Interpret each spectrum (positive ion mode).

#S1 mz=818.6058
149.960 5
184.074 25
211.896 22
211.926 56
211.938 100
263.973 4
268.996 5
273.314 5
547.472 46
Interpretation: Best ion formula, uncertain: C48H85NO7P+. Some main peaks are unassigned, so the spectrum may be mixed. Elutes at 25.2 min.

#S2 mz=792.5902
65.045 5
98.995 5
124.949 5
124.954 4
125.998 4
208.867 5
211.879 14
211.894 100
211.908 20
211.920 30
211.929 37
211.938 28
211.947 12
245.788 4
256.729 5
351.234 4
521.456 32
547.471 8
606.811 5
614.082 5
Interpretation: Best ion formula, uncertain: C46H83NO7P+. This scan alone may not settle the call. Some main peaks are unassigned, so the spectrum may be mixed. Elutes at 24.0 min.

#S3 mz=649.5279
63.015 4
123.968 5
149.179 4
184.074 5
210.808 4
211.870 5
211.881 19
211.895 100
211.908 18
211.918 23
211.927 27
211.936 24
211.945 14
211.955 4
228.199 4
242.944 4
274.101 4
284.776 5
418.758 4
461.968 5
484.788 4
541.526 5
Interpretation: Best ion formula, uncertain: C35H74N2O6P+. Some main peaks are unassigned, so the spectrum may be mixed. Elutes at 24.1 min.

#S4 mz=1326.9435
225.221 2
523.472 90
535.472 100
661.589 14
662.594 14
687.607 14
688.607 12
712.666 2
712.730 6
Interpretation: Best ion formula, uncertain: C70H138NO17P2+. Some main peaks are unassigned, so the spectrum may be mixed. Elutes at 24.1 min.

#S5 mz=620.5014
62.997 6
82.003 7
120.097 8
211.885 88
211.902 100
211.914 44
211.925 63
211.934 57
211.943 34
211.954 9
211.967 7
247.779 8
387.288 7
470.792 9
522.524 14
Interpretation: Composition C34H71NO6P+; not identified further. Some main peaks are unassigned, so the spectrum may be mixed. Elutes at 24.2 min.

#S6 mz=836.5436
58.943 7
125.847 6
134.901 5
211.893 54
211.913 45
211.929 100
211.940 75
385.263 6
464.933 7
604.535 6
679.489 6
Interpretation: Best ion formula, uncertain: C46H79NO10P+. The call may need more than this one scan. Some main peaks are unassigned, so the spectrum may be mixed. Elutes at 25.2 min.

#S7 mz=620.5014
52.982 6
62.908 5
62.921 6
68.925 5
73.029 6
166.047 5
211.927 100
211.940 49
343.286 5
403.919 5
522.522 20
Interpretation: Composition C34H71NO6P+; not identified further. Some main peaks are unassigned, so the spectrum may be mixed. Elutes at 25.0 min.

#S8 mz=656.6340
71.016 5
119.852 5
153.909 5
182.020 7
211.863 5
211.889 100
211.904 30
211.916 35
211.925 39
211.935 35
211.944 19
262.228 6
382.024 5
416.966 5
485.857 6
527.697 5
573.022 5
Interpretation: Reads as inorganic or metal-containing ion. Estimated probability 0.80. Elutes at 24.0 min.

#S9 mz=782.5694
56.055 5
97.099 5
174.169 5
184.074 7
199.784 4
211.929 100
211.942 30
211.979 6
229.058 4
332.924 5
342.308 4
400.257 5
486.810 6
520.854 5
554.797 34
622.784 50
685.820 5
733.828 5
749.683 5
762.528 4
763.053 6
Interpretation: Best ion formula, uncertain: C44H81NO8P+. Some main peaks are unassigned, so the spectrum may be mixed. Elutes at 25.6 min.

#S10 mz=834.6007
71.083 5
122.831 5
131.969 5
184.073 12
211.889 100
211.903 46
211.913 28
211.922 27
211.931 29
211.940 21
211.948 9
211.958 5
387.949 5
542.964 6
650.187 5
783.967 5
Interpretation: Best ion formula, uncertain: C48H85NO8P+. This scan alone may not settle the call. Some main peaks are unassigned, so the spectrum may be mixed. Elutes at 23.8 min.

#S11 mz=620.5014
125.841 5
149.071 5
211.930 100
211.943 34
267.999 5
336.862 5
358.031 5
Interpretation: Reads as inorganic or metal-containing ion. Estimated probability 0.80. Elutes at 25.9 min.

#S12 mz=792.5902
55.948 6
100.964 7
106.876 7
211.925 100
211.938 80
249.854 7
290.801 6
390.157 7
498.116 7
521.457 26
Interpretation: Best ion formula, uncertain: C46H83NO7P+. Some main peaks are unassigned, so the spectrum may be mixed. Elutes at 24.4 min.

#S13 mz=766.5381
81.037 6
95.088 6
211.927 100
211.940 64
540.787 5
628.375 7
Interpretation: Best ion formula, uncertain: C43H77NO8P+. Some main peaks are unassigned, so the spectrum may be mixed. Elutes at 25.0 min.

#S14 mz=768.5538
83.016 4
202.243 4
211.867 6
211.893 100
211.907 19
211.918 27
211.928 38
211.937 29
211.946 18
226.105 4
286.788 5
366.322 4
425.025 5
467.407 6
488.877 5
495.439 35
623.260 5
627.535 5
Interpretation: Best ion formula, uncertain: C43H79NO8P+. Some main peaks are unassigned, so the spectrum may be mixed. Elutes at 24.2 min.

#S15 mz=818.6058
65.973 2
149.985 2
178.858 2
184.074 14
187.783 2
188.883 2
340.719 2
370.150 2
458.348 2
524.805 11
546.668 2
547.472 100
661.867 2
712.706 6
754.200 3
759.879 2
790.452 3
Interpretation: Probably PC O-40:7, C48H84NO7P, as [M+H]+. This scan alone may not settle the call. Estimated probability 0.71. Elutes at 24.0 min.
Fragment ions: m/z 547.472 C35H63O4+; m/z 184.074 C5H15NO4P+

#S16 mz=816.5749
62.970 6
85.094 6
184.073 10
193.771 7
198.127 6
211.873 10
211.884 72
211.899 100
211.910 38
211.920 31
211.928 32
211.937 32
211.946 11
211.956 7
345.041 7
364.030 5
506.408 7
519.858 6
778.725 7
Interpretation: Best ion formula, uncertain: C44H83NO10P+. The call may need more than this one scan. Some main peaks are unassigned, so the spectrum may be mixed. Elutes at 23.8 min.

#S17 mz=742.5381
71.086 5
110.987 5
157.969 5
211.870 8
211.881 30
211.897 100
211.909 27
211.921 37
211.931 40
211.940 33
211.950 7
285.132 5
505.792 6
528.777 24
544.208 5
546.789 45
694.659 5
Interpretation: Best ion formula, uncertain: C41H77NO8P+. Some main peaks are unassigned, so the spectrum may be mixed. Elutes at 24.0 min.

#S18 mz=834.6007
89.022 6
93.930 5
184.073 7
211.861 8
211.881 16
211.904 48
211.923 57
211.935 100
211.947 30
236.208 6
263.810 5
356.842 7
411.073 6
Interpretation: Best ion formula, uncertain: C48H85NO8P+. The call may need more than this one scan. Some main peaks are unassigned, so the spectrum may be mixed. Elutes at 24.6 min.

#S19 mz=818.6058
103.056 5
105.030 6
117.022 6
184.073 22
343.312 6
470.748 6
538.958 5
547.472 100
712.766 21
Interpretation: C48H85NO7P+; most likely C48H84NO7P as [M+H]+. No structure assigned. Estimated probability 0.72. Elutes at 24.5 min.
Fragment ions: m/z 547.472 C35H63O4+; m/z 184.073 C5H15NO4P+

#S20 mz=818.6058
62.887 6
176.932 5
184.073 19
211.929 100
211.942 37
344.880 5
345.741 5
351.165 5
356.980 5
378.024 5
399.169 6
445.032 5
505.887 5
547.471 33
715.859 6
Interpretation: Best ion formula, uncertain: C48H85NO7P+. This scan alone may not settle the call. Some main peaks are unassigned, so the spectrum may be mixed. Elutes at 25.7 min.

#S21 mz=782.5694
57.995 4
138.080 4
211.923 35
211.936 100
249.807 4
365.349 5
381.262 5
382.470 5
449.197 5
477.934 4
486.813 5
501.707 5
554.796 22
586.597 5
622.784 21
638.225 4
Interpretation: Best ion formula, uncertain: C44H81NO8P+. Some main peaks are unassigned, so the spectrum may be mixed. Elutes at 24.7 min.

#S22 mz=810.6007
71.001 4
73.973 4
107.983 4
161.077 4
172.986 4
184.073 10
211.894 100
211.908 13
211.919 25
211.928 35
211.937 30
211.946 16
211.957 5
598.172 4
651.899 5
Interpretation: Composition C46H85NO8P+; not identified further. Some main peaks are unassigned, so the spectrum may be mixed. Elutes at 24.1 min.

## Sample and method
Sample origin: Saccharomyces cerevisiae
MS platform: Q Exactive
Method: LC-MS PRM, Q Exactive HF, C18 reverse phase
Material: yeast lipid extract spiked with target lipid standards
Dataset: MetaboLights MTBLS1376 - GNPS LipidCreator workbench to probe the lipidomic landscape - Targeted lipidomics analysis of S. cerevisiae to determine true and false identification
Tags: GNPS Metabolomics MetaboLights
